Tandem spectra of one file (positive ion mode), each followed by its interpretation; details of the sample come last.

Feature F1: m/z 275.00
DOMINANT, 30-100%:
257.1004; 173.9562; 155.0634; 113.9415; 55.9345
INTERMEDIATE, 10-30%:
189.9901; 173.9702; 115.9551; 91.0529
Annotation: Reads as inorganic or metal-containing ion. A better scan would help confirm this. (p = 0.78). Observed at 233 s.

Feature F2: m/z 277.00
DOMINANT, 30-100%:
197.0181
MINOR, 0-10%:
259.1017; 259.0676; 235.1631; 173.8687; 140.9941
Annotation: Reads as inorganic or metal-containing ion. A better scan would help confirm this. (p = 0.78). Observed at 232 s.

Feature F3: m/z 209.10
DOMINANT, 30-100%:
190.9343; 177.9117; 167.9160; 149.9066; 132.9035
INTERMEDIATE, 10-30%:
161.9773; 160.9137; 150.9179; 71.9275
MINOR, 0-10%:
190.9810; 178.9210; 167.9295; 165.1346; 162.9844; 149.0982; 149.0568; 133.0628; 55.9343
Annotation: Reads as inorganic or metal-containing ion. (p = 0.80). Observed at 233 s.

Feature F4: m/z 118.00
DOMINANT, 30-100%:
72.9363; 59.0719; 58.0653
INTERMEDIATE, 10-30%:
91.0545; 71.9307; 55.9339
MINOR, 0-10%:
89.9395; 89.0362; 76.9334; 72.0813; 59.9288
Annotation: Reads as inorganic or metal-containing ion. A better scan would help confirm this. (p = 0.78). Observed at 232 s.

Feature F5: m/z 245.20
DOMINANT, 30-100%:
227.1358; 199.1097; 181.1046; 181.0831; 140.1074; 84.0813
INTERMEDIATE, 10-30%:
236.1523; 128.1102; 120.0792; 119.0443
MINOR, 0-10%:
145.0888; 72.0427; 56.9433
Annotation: Reads as inorganic or metal-containing ion. A better scan would help confirm this. (p = 0.78). Observed at 233 s.

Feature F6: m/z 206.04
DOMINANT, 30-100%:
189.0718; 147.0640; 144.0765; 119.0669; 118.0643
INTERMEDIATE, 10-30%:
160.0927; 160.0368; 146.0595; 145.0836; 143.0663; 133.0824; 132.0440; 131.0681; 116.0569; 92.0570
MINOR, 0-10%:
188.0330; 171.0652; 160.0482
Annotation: Reads as siloxane background ion. A better scan would help confirm this. (p = 0.93). Observed at 234 s.

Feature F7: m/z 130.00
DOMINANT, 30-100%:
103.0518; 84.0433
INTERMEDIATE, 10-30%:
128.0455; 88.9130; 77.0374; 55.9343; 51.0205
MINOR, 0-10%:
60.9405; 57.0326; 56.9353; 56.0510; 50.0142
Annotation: Reads as inorganic or metal-containing ion. A better scan would help confirm this. (p = 0.78). Observed at 232 s.

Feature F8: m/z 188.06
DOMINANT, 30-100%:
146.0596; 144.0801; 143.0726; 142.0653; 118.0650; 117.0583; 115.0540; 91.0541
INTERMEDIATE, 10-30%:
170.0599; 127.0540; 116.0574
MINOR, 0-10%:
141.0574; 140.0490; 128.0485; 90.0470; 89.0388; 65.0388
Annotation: Reads as inorganic or metal-containing ion. A better scan would help confirm this. (p = 0.78). Observed at 231 s.

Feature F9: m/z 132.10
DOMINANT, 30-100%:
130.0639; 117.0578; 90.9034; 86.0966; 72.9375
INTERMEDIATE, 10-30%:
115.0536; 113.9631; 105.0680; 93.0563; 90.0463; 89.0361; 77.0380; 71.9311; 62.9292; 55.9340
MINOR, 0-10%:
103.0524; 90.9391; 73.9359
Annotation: Unassigned. The spectrum may be mixed. Observed at 232 s.

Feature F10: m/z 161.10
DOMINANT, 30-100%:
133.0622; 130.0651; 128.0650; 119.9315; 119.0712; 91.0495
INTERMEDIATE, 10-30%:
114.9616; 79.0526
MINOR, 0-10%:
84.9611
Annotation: Reads as inorganic or metal-containing ion. A better scan would help confirm this. (p = 0.78). Observed at 232 s.

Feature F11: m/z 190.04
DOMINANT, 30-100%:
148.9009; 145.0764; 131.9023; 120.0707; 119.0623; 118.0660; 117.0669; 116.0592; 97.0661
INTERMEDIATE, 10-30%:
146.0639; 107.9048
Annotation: Reads as inorganic or metal-containing ion. A better scan would help confirm this. (p = 0.78). Observed at 234 s.

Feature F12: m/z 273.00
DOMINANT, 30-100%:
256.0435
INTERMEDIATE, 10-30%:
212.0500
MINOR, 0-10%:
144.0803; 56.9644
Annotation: Reads as inorganic or metal-containing ion. A better scan would help confirm this. (p = 0.78). Observed at 230 s.

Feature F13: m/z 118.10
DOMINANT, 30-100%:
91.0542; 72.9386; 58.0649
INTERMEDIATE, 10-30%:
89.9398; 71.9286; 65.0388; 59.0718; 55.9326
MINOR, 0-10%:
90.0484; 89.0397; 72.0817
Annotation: Not annotated. Observed at 232 s.

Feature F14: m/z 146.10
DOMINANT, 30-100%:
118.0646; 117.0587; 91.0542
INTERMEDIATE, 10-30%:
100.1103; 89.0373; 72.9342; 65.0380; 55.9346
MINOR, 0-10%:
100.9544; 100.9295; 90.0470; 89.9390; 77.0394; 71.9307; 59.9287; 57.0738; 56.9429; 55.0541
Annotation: Reads as inorganic or metal-containing ion. A better scan would help confirm this. (p = 0.78). Observed at 232 s.

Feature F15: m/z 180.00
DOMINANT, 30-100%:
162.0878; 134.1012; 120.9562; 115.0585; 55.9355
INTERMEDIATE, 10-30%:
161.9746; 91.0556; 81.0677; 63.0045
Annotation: Reads as inorganic or metal-containing ion. A better scan would help confirm this. (p = 0.78). Observed at 232 s.

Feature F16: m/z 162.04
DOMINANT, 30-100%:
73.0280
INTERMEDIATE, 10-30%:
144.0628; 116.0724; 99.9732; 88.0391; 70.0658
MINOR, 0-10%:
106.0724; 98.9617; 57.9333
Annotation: Low-mass fragments fit 88.0391 C3H6NO2+, 73.0280 C3H5O2+. Observed at 233 s.

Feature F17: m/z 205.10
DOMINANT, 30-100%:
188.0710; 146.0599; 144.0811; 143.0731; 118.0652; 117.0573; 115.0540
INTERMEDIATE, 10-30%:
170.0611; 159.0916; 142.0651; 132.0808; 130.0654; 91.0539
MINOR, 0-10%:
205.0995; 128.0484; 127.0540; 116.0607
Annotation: Low-mass fragments fit 115.0540 C9H7+, 91.0539 C7H7+. Observed at 232 s.

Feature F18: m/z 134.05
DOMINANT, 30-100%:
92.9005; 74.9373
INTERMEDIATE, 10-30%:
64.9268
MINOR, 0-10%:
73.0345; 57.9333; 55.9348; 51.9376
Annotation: Reads as inorganic or metal-containing ion. (p = 0.80). Observed at 231 s.

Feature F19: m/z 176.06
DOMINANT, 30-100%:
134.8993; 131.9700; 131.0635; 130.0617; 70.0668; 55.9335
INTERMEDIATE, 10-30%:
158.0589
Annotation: Reads as inorganic or metal-containing ion. A better scan would help confirm this. (p = 0.78). Observed at 231 s.

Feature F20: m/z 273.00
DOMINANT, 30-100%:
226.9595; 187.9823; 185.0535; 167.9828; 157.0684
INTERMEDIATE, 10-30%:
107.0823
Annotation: Reads as inorganic or metal-containing ion. A better scan would help confirm this. (p = 0.78). Observed at 233 s.

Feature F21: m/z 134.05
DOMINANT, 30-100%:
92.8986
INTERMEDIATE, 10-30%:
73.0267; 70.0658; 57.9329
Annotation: Reads as inorganic or metal-containing ion. A better scan would help confirm this. (p = 0.78). Observed at 234 s.

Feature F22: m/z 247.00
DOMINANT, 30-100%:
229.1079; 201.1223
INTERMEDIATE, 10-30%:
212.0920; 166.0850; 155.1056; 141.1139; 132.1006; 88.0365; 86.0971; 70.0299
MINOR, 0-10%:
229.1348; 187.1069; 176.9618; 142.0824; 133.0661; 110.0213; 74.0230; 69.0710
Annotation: Reads as inorganic or metal-containing ion. A better scan would help confirm this. (p = 0.78). Observed at 233 s.

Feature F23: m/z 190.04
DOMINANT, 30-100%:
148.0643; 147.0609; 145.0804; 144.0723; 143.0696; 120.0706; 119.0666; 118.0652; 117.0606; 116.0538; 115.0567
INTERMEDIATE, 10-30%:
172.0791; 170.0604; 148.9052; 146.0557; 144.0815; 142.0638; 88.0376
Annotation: Reads as inorganic or metal-containing ion. A better scan would help confirm this. (p = 0.78). Observed at 231 s.

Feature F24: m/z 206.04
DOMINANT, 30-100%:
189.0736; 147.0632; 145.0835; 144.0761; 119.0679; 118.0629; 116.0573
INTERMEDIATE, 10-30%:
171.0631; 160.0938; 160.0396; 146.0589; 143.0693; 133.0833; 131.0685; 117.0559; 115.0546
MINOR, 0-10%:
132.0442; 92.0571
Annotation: Reads as siloxane background ion. A better scan would help confirm this. (p = 0.93). Observed at 231 s.

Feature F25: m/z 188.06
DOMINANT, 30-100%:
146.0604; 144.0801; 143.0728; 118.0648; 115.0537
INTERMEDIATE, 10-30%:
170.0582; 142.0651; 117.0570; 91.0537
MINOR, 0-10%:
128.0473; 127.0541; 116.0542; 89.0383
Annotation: Reads as inorganic or metal-containing ion. A better scan would help confirm this. (p = 0.78). Observed at 234 s.

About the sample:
Organism or sample type: Mus musculus
Instrument: ABI Sciex 5600 TripleTOF
Study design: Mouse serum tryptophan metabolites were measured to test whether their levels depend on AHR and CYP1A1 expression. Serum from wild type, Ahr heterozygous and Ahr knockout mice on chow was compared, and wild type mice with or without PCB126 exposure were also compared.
Run details: genotype: Ahr heterozygous (Ahr+/-); treatment: none (chow diet); material: serum; chromatography: Reversed phase; ACQUITY UPLC BEH C18 (100 x 2.1mm,1.7um)
Title: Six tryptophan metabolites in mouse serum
